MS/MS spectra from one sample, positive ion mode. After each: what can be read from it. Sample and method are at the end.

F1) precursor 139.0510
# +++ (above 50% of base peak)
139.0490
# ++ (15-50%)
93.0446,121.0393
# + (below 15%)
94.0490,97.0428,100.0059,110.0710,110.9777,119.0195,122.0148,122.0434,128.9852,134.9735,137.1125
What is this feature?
Ion C6H7N2O2+, likely [M+H]+ of C6H6N2O2; structure open. RT = 0.4 min

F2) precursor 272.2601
# +++ (above 50% of base peak)
254.2481 [C16H32NO+ loss of H2O]
# ++ (15-50%)
255.2505,272.2580 [C16H34NO2+ (precursor)]
# + (below 15%)
100.0766 [C5H10NO+ loss of C11H24O],101.0789,101.0958,104.0709,118.0836,182.9311,192.9847,197.0451,213.0756,252.9958,256.2541
What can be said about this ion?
Ion C16H34NO2+, likely [M+H]+ of C16H33NO2; structure open. A better scan would help confirm this. Estimated probability 0.92. RT = 7.3 min

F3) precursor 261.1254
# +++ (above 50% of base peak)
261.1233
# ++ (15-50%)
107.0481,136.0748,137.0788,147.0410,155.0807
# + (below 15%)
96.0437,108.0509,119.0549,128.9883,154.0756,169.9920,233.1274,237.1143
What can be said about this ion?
Tentatively cyclo(tyrosyl-prolyl), O=C1NC(Cc2ccc(O)cc2)C(=O)N2CCCC12 or a related isomer (C14H16N2O3, [M+H]+). RT = 2.0 min

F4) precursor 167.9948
# +++ (above 50% of base peak)
167.9930 [C7H6NS2+ (precursor)]
# ++ (15-50%)
135.0141
# + (below 15%)
93.0521,108.0023,109.0120 [C6H5S+ loss of CHNS],110.0149,113.9997,120.0489,124.0238,125.9914,128.9545,136.0192,136.0394,137.0180
Annotation?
Likely 2-Mercaptobenzothiazole, Sc1nc2ccccc2s1 (C7H5NS2, [M+H]+). Likely class: Benzothiazoles. A better scan would help confirm this. Estimated probability 0.81. RT = 5.0 min.
Ranked candidates for C7H5NS2 [M+H]+: 2-Mercaptobenzothiazole, Sc1nc2ccccc2s1 0.81; something else 0.19

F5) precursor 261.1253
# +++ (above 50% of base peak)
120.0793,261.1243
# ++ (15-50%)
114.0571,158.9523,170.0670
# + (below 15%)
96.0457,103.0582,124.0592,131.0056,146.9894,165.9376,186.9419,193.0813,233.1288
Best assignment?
Ion C14H17N2O3+, likely [M+H]+ of C14H16N2O3; structure open. RT = 3.0 min

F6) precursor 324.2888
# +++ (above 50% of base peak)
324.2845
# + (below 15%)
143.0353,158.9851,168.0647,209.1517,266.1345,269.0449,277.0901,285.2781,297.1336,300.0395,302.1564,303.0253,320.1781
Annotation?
Tentative composition C18H39NNaO2+. Another ion of the same compound would help confirm this. RT = 8.1 min

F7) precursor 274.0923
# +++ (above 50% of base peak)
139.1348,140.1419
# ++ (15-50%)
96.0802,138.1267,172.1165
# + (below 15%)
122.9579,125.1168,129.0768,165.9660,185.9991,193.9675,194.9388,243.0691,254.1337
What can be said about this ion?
Tentative formulas, best first: C12H20NO2S2+ (score 0.21, explains 61%). RT = 8.2 min

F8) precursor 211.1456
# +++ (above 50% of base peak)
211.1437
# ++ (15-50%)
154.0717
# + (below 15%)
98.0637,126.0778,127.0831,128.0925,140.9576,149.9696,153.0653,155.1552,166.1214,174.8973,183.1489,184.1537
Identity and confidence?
Tentatively Cyclo(proline-leucine), CC(C)CC1NC(=O)C2CCCN2C1=O or a related isomer (C11H18N2O2, [M+H]+). RT = 3.1 min

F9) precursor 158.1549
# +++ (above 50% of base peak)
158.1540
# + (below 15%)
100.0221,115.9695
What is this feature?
Tentative composition C9H20NO+. A better scan would help confirm this. RT = 6.3 min

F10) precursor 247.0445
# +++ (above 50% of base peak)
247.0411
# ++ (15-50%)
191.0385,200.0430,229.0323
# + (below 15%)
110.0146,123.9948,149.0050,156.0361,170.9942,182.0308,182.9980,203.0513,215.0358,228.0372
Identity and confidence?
Neutral losses: H2O to 229.0323, CO2 to 203.0513. RT = 0.3 min

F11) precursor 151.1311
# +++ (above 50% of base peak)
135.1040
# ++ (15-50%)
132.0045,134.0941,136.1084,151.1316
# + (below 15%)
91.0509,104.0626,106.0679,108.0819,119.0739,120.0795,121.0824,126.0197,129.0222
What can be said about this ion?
No annotation. RT = 2.6 min

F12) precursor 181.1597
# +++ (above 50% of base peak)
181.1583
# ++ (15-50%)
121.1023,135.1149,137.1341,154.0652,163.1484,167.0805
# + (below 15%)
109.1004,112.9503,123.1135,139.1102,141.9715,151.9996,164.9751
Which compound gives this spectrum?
Tentative composition C12H21O+. RT = 8.0 min

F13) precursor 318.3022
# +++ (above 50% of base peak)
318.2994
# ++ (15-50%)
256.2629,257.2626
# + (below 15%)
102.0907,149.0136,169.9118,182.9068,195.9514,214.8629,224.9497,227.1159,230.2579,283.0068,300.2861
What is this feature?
Tentative composition C18H40NO3+. RT = 7.1 min

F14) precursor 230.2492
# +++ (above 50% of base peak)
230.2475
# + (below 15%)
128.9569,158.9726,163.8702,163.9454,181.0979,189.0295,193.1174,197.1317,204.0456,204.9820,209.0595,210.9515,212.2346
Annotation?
Tentative composition C14H32NO+. RT = 7.1 min

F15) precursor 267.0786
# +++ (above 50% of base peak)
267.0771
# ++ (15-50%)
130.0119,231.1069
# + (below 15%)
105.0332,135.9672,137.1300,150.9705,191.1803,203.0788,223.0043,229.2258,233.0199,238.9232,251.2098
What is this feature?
Tentative composition C10H16N2NaO3S+. A better scan would help confirm this. RT = 0.7 min

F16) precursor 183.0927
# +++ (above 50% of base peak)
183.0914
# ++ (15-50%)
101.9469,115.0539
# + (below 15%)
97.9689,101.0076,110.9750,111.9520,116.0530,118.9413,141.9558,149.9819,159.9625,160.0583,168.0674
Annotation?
Tentative composition C12H11N2+. RT = 3.4 min

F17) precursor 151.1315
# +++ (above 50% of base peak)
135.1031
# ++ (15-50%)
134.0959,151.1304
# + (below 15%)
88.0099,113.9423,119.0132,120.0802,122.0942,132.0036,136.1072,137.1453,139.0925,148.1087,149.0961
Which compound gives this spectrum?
Tentative composition C10H16N+. What was isolated is the M+1 isotope of that ion. Estimated probability 0.65. RT = 4.5 min

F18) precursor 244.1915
# +++ (above 50% of base peak)
226.1802 [C13H24NO2+ loss of H2O]
# ++ (15-50%)
107.0806,163.1482 [C12H19+ loss of CH7NO3],180.1751 [C12H22N+ loss of CH2O2 + H2O],181.1586 [C12H21O+ loss of CH5NO2],198.1846 [C12H24NO+ loss of CH2O2],208.1677 [C13H22NO+ loss of 2 H2O],209.1527 [C13H21O2+ loss of H2O + NH3],226.2133,227.1847
# + (below 15%)
114.0901 [C6H12NO+ loss of C7H14O2],121.1033,148.1184,228.1862
What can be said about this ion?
Tentatively N-Undecanoylglycine, CCCCCCCCCCC(=O)NCC(=O)O or a related isomer (C13H25NO3, [M+H]+). Estimated probability 0.57. RT = 6.1 min.
Ranked candidates for C13H25NO3 [M+H]+: N-Undecanoylglycine, CCCCCCCCCCC(=O)NCC(=O)O 0.43; something else 0.57

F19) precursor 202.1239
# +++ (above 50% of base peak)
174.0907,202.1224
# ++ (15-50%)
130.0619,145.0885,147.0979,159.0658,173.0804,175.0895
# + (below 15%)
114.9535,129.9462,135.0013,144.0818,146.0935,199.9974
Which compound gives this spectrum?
Ion C13H16NO+, likely [M+H]+ of C13H15NO; structure open. RT = 3.9 min

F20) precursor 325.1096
# +++ (above 50% of base peak)
204.0870 [C9H18NS2+ loss of C3H7NO2S]
# ++ (15-50%)
172.1144 [C9H18NS+ loss of C3H7NO2S2],205.0905
# + (below 15%)
128.1430 [C8H18N+ loss of C4H7NO2S3],130.0676 [C6H12NS+ loss of C6H13NO2S2],173.1160,182.9714,206.0847,209.0681 [C8H17O2S2+ loss of C4H8N2S],222.9691,238.0768 [C9H20NS3+ loss of C3H5NO2],254.9907,256.9872,261.9529
Identity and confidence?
Ion C12H25N2O2S3+, likely [M+H]+ of C12H24N2O2S3; structure open. Estimated probability 0.85. RT = 6.0 min.
Ranked candidates for C12H24N2O2S3 [M+H]+: CCCCN(CCCC)C(=S)SSCC(N)C(=O)O (in silico) 0.21; something else 0.79

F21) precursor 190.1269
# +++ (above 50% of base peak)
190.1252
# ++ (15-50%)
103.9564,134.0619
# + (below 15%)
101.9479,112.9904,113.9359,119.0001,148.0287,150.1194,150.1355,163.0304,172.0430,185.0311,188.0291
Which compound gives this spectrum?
Tentative composition C9H20NOS+. A better scan would help confirm this. RT = 5.4 min

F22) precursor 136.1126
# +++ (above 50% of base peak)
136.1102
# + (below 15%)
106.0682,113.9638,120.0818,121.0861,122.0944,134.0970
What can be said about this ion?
The ion is C9H14N+. RT = 8.7 min

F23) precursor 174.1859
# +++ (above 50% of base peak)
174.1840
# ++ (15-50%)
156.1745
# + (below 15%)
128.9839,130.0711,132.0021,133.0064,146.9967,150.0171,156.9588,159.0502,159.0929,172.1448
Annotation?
Tentative composition C10H24NO+. RT = 4.4 min

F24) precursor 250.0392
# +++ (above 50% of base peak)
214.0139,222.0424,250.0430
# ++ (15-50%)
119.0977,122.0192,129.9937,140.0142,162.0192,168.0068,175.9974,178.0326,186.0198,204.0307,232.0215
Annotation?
Neutral losses: CO to 222.0424, CH2O2 to 204.0307, CH2O2 + H2O to 186.0198. Tentative formulas, best first: C8H12NO6S+ (score 0.36, explains 74%). RT = 0.8 min

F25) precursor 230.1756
# +++ (above 50% of base peak)
212.1640 [C12H22NO2+ loss of H2O]
# ++ (15-50%)
149.1303 [C11H17+ loss of CH7NO3],166.1577 [C11H20N+ loss of CH2O2 + H2O],194.1525 [C12H20NO+ loss of 2 H2O],195.1411,213.1648
# + (below 15%)
125.1389,138.1319,154.0082,167.1413 [C11H19O+ loss of CH5NO2],168.9351,184.0065,214.1665,214.9153
Annotation?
Ion C12H24NO3+, likely [M+H]+ of C12H23NO3; structure open. Estimated probability 0.80. RT = 5.5 min

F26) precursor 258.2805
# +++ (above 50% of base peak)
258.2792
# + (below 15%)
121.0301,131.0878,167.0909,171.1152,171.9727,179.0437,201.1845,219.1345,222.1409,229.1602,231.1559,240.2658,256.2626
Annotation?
Tentative composition C16H36NO+. RT = 8.1 min

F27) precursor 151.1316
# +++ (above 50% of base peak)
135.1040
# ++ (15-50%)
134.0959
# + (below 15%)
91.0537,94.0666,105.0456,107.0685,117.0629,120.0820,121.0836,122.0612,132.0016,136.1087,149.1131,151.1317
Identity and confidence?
Tentative composition C10H16N+. What was isolated is the M+1 isotope of that ion. Estimated probability 0.86. RT = 5.3 min

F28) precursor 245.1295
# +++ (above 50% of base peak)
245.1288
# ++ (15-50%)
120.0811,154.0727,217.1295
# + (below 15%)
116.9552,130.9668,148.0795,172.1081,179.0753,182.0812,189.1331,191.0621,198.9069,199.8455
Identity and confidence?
Tentatively cyclo(L-Phe-D-Pro), O=C1NC(Cc2ccccc2)C(=O)N2CCCC12 or a related isomer (C14H16N2O2, [M+H]+). RT = 3.6 min

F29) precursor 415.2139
# +++ (above 50% of base peak)
119.0842 [C9H11+]
# ++ (15-50%)
107.0883,120.0904,135.0804 [C9H11O+]
# + (below 15%)
101.9480,133.0661 [C9H9O+],134.9807,216.0168,260.9939,295.1197 [C15H19O6+ loss of C9H12],371.2644,394.1389,413.2633,415.2114 [C24H31O6+ (precursor)]
Which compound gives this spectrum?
Tentative composition C24H31O6+. Estimated probability 0.82. RT = 8.0 min

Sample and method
Source given for the study: mixed oral bacterial isolates
Mass spectrometer: maXis
Preparation in this study: Biofilm ethyl acetate extraction, then acetonitrile/methanol; UHPLC Kinetex C18 with maXis qTOF, positive ESI, m/z 100-2000, data-dependent MS/MS.
Material: biofilm extract
Dataset: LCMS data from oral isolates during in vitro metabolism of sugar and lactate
